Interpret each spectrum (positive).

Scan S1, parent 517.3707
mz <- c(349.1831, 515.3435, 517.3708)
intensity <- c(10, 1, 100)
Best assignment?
C26H54NaO8+; most likely C26H54O8 as [M+Na]+. No structure assigned. Likely class: Organooxygen compounds. This ion alone may not settle the call. Retention time: 559 s.
Assigned peaks: m/z 349.1831 C14H30NaO8+; m/z 517.3708 C26H54NaO8+ (precursor)

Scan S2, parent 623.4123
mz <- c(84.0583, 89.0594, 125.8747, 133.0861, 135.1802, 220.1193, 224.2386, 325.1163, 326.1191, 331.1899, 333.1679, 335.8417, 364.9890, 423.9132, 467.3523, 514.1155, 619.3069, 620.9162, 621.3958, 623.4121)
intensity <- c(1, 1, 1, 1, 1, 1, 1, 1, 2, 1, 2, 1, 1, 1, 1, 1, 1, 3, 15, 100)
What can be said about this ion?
The ion is C33H60NaO9+. A better scan would help confirm this. Retention time: 563 s.

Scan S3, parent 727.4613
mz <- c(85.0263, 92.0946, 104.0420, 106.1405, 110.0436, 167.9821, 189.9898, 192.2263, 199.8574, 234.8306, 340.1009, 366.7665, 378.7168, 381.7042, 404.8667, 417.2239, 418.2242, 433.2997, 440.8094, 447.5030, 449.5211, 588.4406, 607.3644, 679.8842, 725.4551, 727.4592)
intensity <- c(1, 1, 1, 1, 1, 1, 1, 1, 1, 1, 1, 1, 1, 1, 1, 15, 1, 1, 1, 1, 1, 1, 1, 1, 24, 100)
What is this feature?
Tentative composition C37H68NaO12+. This ion alone may not settle the call. Retention time: 547 s.

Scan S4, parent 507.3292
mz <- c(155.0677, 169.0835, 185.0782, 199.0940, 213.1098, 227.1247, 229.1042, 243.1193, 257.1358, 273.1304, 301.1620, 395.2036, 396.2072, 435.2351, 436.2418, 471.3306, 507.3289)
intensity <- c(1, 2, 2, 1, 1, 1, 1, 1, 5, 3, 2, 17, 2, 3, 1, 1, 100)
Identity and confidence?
Tentative composition C27H48NaO7+. Retention time: 551 s.
Assigned peaks: m/z 155.0677 C6H12NaO3+; m/z 169.0835 C7H14NaO3+; m/z 185.0782 C7H14NaO4+; m/z 199.0940 C8H16NaO4+; m/z 213.1098 C9H18NaO4+; m/z 227.1247 C10H20NaO4+; m/z 229.1042 C9H18NaO5+; m/z 257.1358 C11H22NaO5+; m/z 273.1304 C11H22NaO6+; m/z 301.1620 C13H26NaO6+; m/z 395.2036 C19H32NaO7+; m/z 435.2351 C22H36NaO7+ (loss of C5H12); m/z 507.3289 C27H48NaO7+ (precursor)

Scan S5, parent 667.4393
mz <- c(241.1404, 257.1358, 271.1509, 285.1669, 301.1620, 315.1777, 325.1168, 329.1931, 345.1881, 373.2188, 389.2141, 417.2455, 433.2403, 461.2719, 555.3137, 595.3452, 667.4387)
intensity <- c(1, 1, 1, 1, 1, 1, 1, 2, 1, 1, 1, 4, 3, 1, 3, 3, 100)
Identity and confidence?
Tentative composition C35H64NaO10+. Retention time: 563 s.
Structure candidates for C35H64O10 [M+Na]+, most likely first: CCCCCCCCc1ccc(OCCOCCOCCOCCOCCOCCOCCOCCOCCOC(C)C)cc1, p=0.17; not listed, p=0.83
Assigned peaks: m/z 241.1404 C11H22NaO4+; m/z 257.1358 C11H22NaO5+; m/z 271.1509 C12H24NaO5+; m/z 285.1669 C13H26NaO5+; m/z 301.1620 C13H26NaO6+; m/z 315.1777 C14H28NaO6+; m/z 329.1931 C15H30NaO6+; m/z 345.1881 C15H30NaO7+; m/z 373.2188 C17H34NaO7+; m/z 389.2141 C17H34NaO8+; m/z 555.3137 C27H48NaO10+; m/z 595.3452 C30H52NaO10+ (loss of C5H12); m/z 667.4387 C35H64NaO10+ (precursor)

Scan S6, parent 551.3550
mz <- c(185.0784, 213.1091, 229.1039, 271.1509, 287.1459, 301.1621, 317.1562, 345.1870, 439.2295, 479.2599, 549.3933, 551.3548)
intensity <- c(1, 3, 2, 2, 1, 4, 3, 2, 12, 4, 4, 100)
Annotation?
Tentative composition C29H52NaO8+. A better scan would help confirm this. Retention time: 551 s.
Structure candidates for C29H52O8 [M+Na]+, most likely first: CCCCCCC(C)(C)c1ccc(OCCOCCOCCOCCOCCOCCOCCO)cc1, p=0.21; CCC(C)(C)CC(C)(C)c1ccc(OCCOCCOCCOCCOCCOCCOCCO)cc1 (in silico), p=0.04; not listed, p=0.75
Assigned peaks: m/z 185.0784 C7H14NaO4+; m/z 213.1091 C9H18NaO4+; m/z 229.1039 C9H18NaO5+; m/z 271.1509 C12H24NaO5+; m/z 287.1459 C12H24NaO6+; m/z 301.1621 C13H26NaO6+; m/z 317.1562 C13H26NaO7+; m/z 345.1870 C15H30NaO7+; m/z 439.2295 C21H36NaO8+; m/z 479.2599 C24H40NaO8+ (loss of C5H12); m/z 551.3548 C29H52NaO8+ (precursor)

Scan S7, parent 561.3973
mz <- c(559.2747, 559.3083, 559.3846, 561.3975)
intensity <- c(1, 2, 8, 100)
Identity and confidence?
The ion is C28H58NaO9+. A better scan would help confirm this. Retention time: 559 s.

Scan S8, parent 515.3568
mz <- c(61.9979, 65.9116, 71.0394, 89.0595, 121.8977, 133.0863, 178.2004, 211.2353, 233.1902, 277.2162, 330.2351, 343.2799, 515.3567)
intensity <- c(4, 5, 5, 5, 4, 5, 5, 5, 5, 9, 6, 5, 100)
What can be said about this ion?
Tentative composition C28H51O8+. Retention time: 543 s.

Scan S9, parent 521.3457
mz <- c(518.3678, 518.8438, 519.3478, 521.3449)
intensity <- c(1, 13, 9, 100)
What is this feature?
Tentative composition C28H50NaO7+. This ion alone may not settle the call. Retention time: 558 s.

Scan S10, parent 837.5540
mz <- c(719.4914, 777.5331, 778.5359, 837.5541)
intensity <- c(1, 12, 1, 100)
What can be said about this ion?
Tentative composition C43H81O15+. This ion alone may not settle the call. Retention time: 557 s.
Assigned peaks: m/z 719.4914 C38H71O12+; m/z 777.5331 C41H77O13+ (loss of C2H4O2); m/z 837.5541 C43H81O15+ (precursor)

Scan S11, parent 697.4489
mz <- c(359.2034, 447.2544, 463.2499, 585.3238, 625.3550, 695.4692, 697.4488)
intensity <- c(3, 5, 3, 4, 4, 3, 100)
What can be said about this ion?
C36H66NaO11+; most likely C36H66O11 as [M+Na]+. No structure assigned. This ion alone may not settle the call. Retention time: 555 s.
Assigned peaks: m/z 359.2034 C16H32NaO7+; m/z 447.2544 C20H40NaO9+; m/z 463.2499 C20H40NaO10+; m/z 585.3238 C28H50NaO11+; m/z 625.3550 C31H54NaO11+ (loss of C5H12); m/z 697.4488 C36H66NaO11+ (precursor)

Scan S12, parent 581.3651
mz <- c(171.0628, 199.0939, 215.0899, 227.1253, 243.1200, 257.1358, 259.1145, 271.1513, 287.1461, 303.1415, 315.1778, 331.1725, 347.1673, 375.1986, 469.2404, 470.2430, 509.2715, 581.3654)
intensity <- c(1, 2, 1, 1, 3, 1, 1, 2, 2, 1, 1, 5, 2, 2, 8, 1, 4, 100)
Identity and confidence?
[M+Na]+ of C30H54O9; best candidate, uncertain: Anapoe-X-114, CC(C)(C)CC(C)(C)c1ccc(OCCOCCOCCOCCOCCOCCOCCOCCO)cc1. Likely class: Benzene and substituted derivatives. Retention time: 542 s.
Structure candidates for C30H54O9 [M+Na]+, most likely first: Anapoe-X-114, CC(C)(C)CC(C)(C)c1ccc(OCCOCCOCCOCCOCCOCCOCCOCCO)cc1, p=0.61; not listed, p=0.39
Assigned peaks: m/z 171.0628 C6H12NaO4+; m/z 199.0939 C8H16NaO4+; m/z 227.1253 C10H20NaO4+; m/z 243.1200 C10H20NaO5+; m/z 257.1358 C11H22NaO5+; m/z 259.1145 C10H20NaO6+; m/z 271.1513 C12H24NaO5+; m/z 287.1461 C12H24NaO6+; m/z 303.1415 C12H24NaO7+; m/z 315.1778 C14H28NaO6+; m/z 331.1725 C14H28NaO7+; m/z 347.1673 C14H28NaO8+; m/z 375.1986 C16H32NaO8+; m/z 469.2404 C22H38NaO9+; m/z 509.2715 C25H42NaO9+ (loss of C5H12); m/z 581.3654 C30H54NaO9+ (precursor)

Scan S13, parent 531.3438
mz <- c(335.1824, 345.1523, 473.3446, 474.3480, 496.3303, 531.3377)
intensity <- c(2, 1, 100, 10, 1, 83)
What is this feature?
Tentative formulas, best first: C28H52O7P+ 0.23. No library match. Retention time: 562 s.

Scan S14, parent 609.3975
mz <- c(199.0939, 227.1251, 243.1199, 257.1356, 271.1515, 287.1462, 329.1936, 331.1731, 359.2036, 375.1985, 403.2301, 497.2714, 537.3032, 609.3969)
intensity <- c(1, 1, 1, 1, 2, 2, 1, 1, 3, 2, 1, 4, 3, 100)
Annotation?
C32H58NaO9+; most likely C32H58O9 as [M+Na]+. No structure assigned. This ion alone may not settle the call. Retention time: 557 s.
Assigned peaks: m/z 199.0939 C8H16NaO4+; m/z 227.1251 C10H20NaO4+; m/z 243.1199 C10H20NaO5+; m/z 257.1356 C11H22NaO5+; m/z 271.1515 C12H24NaO5+; m/z 287.1462 C12H24NaO6+; m/z 359.2036 C16H32NaO7+; m/z 375.1985 C16H32NaO8+; m/z 497.2714 C24H42NaO9+; m/z 537.3032 C27H46NaO9+ (loss of C5H12); m/z 609.3969 C32H58NaO9+ (precursor)

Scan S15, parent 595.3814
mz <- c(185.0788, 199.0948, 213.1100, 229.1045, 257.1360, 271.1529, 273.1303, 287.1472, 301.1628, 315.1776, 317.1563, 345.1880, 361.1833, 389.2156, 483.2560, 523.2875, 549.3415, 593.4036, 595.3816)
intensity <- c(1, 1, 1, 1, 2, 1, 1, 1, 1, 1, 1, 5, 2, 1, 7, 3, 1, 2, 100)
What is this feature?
C31H56NaO9+; most likely C31H56O9 as [M+Na]+. No structure assigned. Likely class: Benzene and substituted derivatives. A better scan would help confirm this. Retention time: 550 s.
Structure candidates for C31H56O9 [M+Na]+, most likely first: CCCCCCC(C)(C)c1ccc(OCCOCCOCCOCCOCCOCCOCCOCCO)cc1, p=0.21; CCC(C)(C)CC(C)(C)c1ccc(OCCOCCOCCOCCOCCOCCOCCOCCO)cc1 (in silico), p=0.03; CCC(C)CCC(CC)c1ccc(OCCOCCOCCOCCOCCOCCOCCOCCO)cc1, p=0.03; not listed, p=0.73
Assigned peaks: m/z 185.0788 C7H14NaO4+; m/z 213.1100 C9H18NaO4+; m/z 229.1045 C9H18NaO5+; m/z 257.1360 C11H22NaO5+; m/z 271.1529 C14H23O5+; m/z 273.1303 C11H22NaO6+; m/z 315.1776 C14H28NaO6+; m/z 317.1563 C13H26NaO7+; m/z 345.1880 C15H30NaO7+; m/z 483.2560 C23H40NaO9+; m/z 523.2875 C26H44NaO9+ (loss of C5H12); m/z 549.3415 C29H50NaO8+ (loss of C2H6O); m/z 595.3816 C31H56NaO9+ (precursor)

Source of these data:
MS platform: LTQ Orbitrap Elite
Study design: Non-targeted LC-MS/MS of the exometabolome of an Ostreopsis dinoflagellate culture. Supernatant was extracted on PPL cartridges at pH 2 and pH 8 and compared with blanks and a palytoxin standard.
This injection: method: HCD 25 fragmentation; run type: blank
Study: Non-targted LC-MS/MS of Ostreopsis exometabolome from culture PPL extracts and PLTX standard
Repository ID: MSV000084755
